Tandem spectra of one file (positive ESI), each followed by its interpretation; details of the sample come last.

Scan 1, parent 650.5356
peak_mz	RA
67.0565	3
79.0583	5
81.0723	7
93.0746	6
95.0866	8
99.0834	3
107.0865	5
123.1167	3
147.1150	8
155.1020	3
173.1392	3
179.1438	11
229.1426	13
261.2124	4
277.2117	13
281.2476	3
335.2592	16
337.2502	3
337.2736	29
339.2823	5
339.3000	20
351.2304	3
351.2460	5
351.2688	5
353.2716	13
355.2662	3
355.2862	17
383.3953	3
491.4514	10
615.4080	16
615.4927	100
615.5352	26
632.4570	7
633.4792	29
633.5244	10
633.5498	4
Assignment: Best ion formula, uncertain: C39H72NO6+. Eluted at 10.2 min.

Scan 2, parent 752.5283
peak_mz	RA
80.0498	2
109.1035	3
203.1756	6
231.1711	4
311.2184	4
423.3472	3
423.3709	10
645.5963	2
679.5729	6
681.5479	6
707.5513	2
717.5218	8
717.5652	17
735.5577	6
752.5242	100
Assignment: Best ion formula, uncertain: C40H75NNaO10+. This ion alone may not settle the call. (p = 0.84). Eluted at 10.2 min.
Peaks: 752.5242 C40H75NNaO10+ (precursor) | 311.2184 C16H32NaO4+ | 231.1711 C14H24NaO+ | 80.0498 C5H6N+

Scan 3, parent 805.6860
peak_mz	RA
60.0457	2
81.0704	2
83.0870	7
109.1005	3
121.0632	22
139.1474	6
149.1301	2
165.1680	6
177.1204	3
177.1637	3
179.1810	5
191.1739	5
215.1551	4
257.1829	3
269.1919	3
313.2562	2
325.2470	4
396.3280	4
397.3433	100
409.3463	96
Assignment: Low-mass fragments fit 139.1474 C10H19+, 83.0870 C6H11+. Eluted at 10.2 min.

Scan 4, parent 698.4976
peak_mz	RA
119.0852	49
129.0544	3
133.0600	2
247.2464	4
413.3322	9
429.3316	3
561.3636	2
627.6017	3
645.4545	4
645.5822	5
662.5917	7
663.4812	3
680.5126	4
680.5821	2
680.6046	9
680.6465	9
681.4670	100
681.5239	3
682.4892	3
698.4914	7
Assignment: Best ion formula, uncertain: C42H68NO7+. (p = 0.58). Eluted at 10.2 min.
Candidates for C42H64O7 [M+NH4]+, with the chance of each: CCCCCCCCCCCCCCCCCC(=O)OCC(O)C1OC(c2ccc(C)c(C)c2)OC2COC(c3ccc(C)c(C)c3)OC21 (0.13) | something else (0.87)
Peaks: 698.4914 C42H68NO7+ (precursor) | 681.4670 C42H65O7+ (NH3 lost) | 119.0852 C9H11+

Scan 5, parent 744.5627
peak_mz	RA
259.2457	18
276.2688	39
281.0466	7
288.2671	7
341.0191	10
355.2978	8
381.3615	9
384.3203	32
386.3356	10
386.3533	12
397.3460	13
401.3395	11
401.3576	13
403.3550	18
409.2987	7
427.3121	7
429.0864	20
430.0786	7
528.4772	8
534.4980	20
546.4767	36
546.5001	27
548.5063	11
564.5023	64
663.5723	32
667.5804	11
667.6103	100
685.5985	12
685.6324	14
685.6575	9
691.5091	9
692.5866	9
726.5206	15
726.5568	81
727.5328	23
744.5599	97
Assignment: Best ion formula, uncertain: C41H78NO10+. (p = 0.75). Eluted at 10.3 min.
Peaks: 744.5599 C41H78NO10+ (precursor) | 727.5328 C41H75O10+ (NH3 lost) | 726.5568 C41H76NO9+ (H2O lost) | 691.5091 C41H71O8+ (2 H2O + NH3 lost) | 564.5023 C35H66NO4+ | 548.5063 C35H66NO3+ | 546.4767 C31H64NO6+ | 403.3550 C27H47O2+ | 401.3395 C27H45O2+ | 397.3460 C28H45O+ | 355.2978 C25H39O+ | 288.2671 C20H34N+ | 276.2688 C19H34N+

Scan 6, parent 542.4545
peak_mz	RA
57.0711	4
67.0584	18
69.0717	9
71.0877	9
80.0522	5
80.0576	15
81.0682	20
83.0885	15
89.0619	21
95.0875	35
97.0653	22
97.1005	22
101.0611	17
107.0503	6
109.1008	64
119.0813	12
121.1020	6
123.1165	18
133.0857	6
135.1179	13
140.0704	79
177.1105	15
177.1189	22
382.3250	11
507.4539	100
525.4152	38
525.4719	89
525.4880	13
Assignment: Low-mass fragments fit 135.1179 C10H15+, 121.1020 C9H13+, 107.0503 C7H7O+, 101.0611 C5H9O2+, 97.1005 C7H13+. Eluted at 10.3 min.

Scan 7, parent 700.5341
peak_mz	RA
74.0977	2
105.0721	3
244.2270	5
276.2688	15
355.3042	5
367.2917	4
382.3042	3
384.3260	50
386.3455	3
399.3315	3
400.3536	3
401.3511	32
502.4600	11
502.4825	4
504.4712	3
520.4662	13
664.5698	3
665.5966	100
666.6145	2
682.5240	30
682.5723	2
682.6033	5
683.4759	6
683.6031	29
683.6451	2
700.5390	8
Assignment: Best ion formula, uncertain: C39H74NO9+. (p = 0.80). Eluted at 10.3 min.
Peaks: 700.5390 C39H74NO9+ (precursor) | 682.5240 C39H72NO8+ (H2O lost) | 502.4825 C30H64NO4+ | 502.4600 C33H60NO2+ | 384.3260 C26H42NO+ | 276.2688 C19H34N+ | 244.2270 C14H30NO2+

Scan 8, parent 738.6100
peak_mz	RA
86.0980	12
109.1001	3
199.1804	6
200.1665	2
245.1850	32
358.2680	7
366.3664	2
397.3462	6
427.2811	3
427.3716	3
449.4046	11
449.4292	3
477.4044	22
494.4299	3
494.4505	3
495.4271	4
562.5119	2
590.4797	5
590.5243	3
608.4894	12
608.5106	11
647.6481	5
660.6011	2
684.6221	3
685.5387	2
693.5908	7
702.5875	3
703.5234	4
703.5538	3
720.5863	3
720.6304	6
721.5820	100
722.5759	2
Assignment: Ion C41H80N5O6+, likely [M+NH4]+ of C41H76N4O6; structure open. (p = 0.72). Eluted at 10.2 min.
Candidates for C41H76N4O6 [M+NH4]+, with the chance of each: CC(C)CCCCCCCCCCCC1CC(=O)NC(CC(C)C)C(=O)NC(CC(C)C)C(=O)NC(CC(C)C)C(=O)NC(CC(C)C)C(=O)O1 (in silico) (0.07) | CCCCCCCCCCCCCCC1CC(=O)NC(CC(C)C)C(=O)NC(CC(C)C)C(=O)NC(CC(C)C)C(=O)NC(CC(C)C)C(=O)O1 (in silico) (0.07) | something else (0.86)
Peaks: 721.5820 C41H77N4O6+ (NH3 lost) | 693.5908 C40H77N4O5+ (CH3NO lost) | 608.4894 C36H66NO6+ | 590.4797 C36H64NO5+ | 495.4271 C28H55N4O3+ | 449.4046 C23H53N4O4+ | 358.2680 C18H36N3O4+ | 245.1850 C12H25N2O3+ | 199.1804 C11H23N2O+ | 86.0980 C5H12N+

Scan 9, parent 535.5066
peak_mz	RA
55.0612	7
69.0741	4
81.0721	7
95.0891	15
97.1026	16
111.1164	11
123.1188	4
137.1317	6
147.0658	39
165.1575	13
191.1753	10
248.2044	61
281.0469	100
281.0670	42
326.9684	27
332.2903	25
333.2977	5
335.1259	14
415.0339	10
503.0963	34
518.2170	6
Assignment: Low-mass fragments fit 111.1164 C8H15+, 97.1026 C7H13+. Eluted at 10.3 min.

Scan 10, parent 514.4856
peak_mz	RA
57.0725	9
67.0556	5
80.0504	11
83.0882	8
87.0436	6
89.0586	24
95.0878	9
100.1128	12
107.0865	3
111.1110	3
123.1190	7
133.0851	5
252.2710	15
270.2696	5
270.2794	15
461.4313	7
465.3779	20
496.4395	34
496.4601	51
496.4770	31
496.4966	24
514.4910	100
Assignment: Best ion formula, uncertain: C31H64NO4+. A better scan would help confirm this. Eluted at 10.2 min.

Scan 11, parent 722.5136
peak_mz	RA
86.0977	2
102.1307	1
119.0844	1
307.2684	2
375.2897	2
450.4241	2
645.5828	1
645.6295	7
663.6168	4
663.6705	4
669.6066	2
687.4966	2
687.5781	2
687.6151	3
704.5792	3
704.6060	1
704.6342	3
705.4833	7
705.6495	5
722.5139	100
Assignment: Best ion formula, uncertain: C39H73NNaO9+. This ion alone may not settle the call. Eluted at 10.3 min.

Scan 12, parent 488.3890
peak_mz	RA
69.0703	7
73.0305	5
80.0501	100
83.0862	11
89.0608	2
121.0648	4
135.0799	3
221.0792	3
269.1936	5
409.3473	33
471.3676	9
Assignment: Best ion formula, uncertain: C34H50NO+. (p = 0.80). Eluted at 10.2 min.
Peaks: 409.3473 C29H45O+ (C5H5N lost) | 83.0862 C6H11+ | 80.0501 C5H6N+ | 69.0703 C5H9+

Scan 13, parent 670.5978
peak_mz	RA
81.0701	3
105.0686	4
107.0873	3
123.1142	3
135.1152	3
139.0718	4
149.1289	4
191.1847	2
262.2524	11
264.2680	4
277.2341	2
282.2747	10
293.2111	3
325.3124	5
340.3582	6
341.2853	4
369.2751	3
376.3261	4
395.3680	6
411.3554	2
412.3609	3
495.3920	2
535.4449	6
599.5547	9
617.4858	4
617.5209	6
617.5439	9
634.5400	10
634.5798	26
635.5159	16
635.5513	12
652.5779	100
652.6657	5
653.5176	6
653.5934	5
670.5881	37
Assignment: Best ion formula, uncertain: C40H80NO6+. Eluted at 10.2 min.

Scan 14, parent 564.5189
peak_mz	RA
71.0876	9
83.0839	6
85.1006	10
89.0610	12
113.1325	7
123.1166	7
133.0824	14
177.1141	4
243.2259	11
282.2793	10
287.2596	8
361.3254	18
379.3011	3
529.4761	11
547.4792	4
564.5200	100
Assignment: Best ion formula, uncertain: C32H70NO6+. Eluted at 10.3 min.

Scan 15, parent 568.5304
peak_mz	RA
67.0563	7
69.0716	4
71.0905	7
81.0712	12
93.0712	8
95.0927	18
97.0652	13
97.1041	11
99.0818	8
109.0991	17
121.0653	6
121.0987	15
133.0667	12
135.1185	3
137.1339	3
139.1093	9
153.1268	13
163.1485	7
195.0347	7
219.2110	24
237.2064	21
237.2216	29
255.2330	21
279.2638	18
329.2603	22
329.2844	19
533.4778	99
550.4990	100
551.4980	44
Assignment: Best ion formula, uncertain: C35H70NO4+. Eluted at 10.2 min.

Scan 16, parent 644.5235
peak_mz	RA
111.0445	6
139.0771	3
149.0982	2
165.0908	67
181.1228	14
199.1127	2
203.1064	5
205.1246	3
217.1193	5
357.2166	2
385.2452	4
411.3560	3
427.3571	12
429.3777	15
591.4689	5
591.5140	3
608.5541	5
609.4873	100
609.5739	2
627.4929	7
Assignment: Ion C40H70NO5+, likely [M+NH4]+ of C40H66O5; structure open. Likely class: Prenol lipids. (p = 0.85). Eluted at 10.3 min.
Peaks: 627.4929 C40H67O5+ (NH3 lost) | 609.4873 C40H65O4+ (H2O + NH3 lost) | 427.3571 C29H47O2+ | 203.1064 C13H15O2+ | 181.1228 C11H17O2+ | 165.0908 C10H13O2+ | 111.0445 C6H7O2+

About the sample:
Source given for the study: unidentified soil organisms
Mass spectrometer: TripleTOF 5600
Run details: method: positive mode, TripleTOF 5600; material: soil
Study: Nitrogen deposition soil samples
